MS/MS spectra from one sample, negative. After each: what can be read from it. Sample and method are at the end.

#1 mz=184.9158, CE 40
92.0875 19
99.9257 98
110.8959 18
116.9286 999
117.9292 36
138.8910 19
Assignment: Likely inorganic or metal-containing ion. (p = 0.80). Elutes at 15.5 min.

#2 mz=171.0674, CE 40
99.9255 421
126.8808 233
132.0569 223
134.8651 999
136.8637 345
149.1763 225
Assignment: Likely inorganic or metal-containing ion. (p = 0.80). Elutes at 15.6 min.

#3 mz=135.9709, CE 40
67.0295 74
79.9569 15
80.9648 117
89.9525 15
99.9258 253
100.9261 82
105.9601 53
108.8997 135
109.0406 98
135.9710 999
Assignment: C2H2NO4S-; most likely C2H3NO4S as [M-H]-. No structure assigned. Elutes at 15.6 min.

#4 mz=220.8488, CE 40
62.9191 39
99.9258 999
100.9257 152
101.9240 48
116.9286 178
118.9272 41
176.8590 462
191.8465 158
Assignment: Likely inorganic or metal-containing ion. (p = 0.80). Elutes at 15.6 min.

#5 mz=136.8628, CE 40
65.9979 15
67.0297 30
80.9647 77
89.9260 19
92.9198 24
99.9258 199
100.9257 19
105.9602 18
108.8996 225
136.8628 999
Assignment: Likely inorganic or metal-containing ion. (p = 0.80) The spectrum may be mixed. Elutes at 15.6 min.

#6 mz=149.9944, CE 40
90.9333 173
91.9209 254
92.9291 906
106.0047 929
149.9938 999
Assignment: Likely inorganic or metal-containing ion. (p = 0.80). Elutes at 15.6 min.

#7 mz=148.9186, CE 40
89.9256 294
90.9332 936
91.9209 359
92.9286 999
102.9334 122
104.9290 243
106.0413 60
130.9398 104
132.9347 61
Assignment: Likely inorganic or metal-containing ion. (p = 0.80). Elutes at 15.6 min.

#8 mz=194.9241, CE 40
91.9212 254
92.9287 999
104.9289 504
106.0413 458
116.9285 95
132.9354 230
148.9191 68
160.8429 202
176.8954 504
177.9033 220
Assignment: Likely inorganic or metal-containing ion. (p = 0.80). Elutes at 15.6 min.

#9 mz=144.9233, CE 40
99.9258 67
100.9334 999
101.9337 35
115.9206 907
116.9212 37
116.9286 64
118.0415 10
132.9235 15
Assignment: Likely inorganic or metal-containing ion. (p = 0.80). Elutes at 15.6 min.

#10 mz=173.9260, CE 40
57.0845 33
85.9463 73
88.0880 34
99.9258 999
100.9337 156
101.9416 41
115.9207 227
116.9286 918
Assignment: Likely inorganic or metal-containing ion. (p = 0.80). Elutes at 15.6 min.

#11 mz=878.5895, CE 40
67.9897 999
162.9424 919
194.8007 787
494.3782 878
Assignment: Tentative composition C47H86NNaO10P-. This ion alone may not settle the call. (p = 0.77). Elutes at 15.6 min.
Peak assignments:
67.9897 = C3O2-•
162.9424 = CHNaO6P-
494.3782 = C29H53NO3P-

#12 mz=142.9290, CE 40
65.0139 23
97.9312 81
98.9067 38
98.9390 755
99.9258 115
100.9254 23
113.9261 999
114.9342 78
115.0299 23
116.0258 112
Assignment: Likely inorganic or metal-containing ion. (p = 0.80). Elutes at 15.6 min.

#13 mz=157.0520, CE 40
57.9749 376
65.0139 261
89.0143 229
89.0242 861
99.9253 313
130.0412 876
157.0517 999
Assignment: Tentative composition C8H5N4-. A better scan would help confirm this. Elutes at 15.7 min.

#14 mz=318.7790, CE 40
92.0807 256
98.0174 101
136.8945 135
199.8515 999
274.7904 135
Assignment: Likely inorganic or metal-containing ion. (p = 0.80). Elutes at 15.7 min.

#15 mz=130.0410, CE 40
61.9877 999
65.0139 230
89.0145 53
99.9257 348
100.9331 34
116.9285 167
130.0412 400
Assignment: Tentative composition C7H4N3-. Much of the strong signal is not assigned to this ion. The spectrum may be mixed. Elutes at 15.7 min.

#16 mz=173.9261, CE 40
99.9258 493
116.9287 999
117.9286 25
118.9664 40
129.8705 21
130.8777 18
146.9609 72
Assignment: Likely inorganic or metal-containing ion. (p = 0.80). Elutes at 15.7 min.

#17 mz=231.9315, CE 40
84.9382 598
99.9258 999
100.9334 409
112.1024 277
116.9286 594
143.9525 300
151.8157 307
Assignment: Likely inorganic or metal-containing ion. (p = 0.80). Elutes at 15.7 min.

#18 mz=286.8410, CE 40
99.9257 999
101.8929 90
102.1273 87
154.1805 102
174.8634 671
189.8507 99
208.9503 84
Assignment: Likely inorganic or metal-containing ion. (p = 0.80). Elutes at 15.7 min.

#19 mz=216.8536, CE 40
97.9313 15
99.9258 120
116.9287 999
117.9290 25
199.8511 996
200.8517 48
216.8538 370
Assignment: Likely inorganic or metal-containing ion. (p = 0.80). Elutes at 15.7 min.

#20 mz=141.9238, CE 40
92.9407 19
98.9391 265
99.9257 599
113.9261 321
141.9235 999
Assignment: Likely inorganic or metal-containing ion. (p = 0.80). Elutes at 15.7 min.

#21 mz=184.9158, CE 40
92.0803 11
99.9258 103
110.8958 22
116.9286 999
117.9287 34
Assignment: Likely inorganic or metal-containing ion. (p = 0.80). Elutes at 15.7 min.

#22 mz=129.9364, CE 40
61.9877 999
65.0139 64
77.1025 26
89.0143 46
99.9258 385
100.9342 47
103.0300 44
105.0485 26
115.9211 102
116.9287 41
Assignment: Likely inorganic or metal-containing ion. (p = 0.80). Elutes at 15.7 min.

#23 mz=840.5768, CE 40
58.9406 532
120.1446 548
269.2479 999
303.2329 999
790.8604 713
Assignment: Tentative composition C46H83NO10P-. Elutes at 15.8 min.
Peak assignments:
269.2479 = C17H33O2-
303.2329 = C20H31O2-

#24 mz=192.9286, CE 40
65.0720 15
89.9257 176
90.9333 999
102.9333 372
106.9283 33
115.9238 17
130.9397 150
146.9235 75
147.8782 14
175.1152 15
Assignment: Likely inorganic or metal-containing ion. (p = 0.80). Elutes at 15.8 min.

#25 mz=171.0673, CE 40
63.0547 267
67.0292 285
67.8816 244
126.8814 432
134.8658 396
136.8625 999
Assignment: Likely inorganic or metal-containing ion. A better scan would help confirm this. (p = 0.78) The spectrum may be mixed. Elutes at 15.8 min.

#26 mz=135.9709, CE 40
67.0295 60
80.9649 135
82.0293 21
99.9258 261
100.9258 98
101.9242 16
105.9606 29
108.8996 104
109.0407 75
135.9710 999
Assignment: C2H2NO4S-; most likely C2H3NO4S as [M-H]-. No structure assigned. Elutes at 15.8 min.

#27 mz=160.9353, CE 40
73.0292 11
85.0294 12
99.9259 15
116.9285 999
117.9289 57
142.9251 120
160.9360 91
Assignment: Likely inorganic or metal-containing ion. (p = 0.80). Elutes at 15.8 min.

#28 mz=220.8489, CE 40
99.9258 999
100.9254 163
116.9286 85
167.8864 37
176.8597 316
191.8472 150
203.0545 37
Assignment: Likely inorganic or metal-containing ion. (p = 0.80). Elutes at 15.8 min.

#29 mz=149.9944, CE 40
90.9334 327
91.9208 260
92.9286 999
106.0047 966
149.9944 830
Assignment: Likely inorganic or metal-containing ion. (p = 0.80). Elutes at 15.8 min.

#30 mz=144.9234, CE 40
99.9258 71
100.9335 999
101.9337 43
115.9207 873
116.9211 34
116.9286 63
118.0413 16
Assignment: Likely inorganic or metal-containing ion. (p = 0.80). Elutes at 15.8 min.

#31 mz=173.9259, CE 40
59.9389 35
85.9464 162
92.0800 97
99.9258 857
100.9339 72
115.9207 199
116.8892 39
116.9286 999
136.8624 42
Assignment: Likely inorganic or metal-containing ion. (p = 0.80). Elutes at 15.8 min.

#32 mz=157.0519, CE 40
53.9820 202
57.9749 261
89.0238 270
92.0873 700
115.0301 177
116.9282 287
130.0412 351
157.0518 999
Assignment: Tentative composition C8H5N4-. Much of the strong signal is not assigned to this ion. Elutes at 15.8 min.

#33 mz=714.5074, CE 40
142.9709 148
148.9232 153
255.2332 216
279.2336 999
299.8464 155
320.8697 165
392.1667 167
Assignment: Probably PE 34:2, C39H74NO8P, as [M-H]-. (p = 0.82). Elutes at 15.8 min.
Peak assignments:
255.2332 = C16H31O2-
279.2336 = C18H31O2-

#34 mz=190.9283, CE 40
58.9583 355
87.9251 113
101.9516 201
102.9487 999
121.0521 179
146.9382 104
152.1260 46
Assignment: Likely inorganic or metal-containing ion. (p = 0.80). Elutes at 15.8 min.

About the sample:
Species: Canis lupus familiaris
Mass spectrometer: Thermo Q Exactive Orbitrap
Study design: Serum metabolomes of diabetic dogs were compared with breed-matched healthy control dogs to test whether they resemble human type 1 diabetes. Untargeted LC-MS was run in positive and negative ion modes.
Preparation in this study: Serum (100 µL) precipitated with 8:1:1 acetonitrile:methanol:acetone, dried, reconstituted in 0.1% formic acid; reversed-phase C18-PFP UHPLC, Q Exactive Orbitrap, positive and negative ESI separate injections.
Material: serum
Sample metadata: chromatography: Reversed phase; ACE Excel 2 C18-PFP (100 x 2.1mm, 2um)
Title: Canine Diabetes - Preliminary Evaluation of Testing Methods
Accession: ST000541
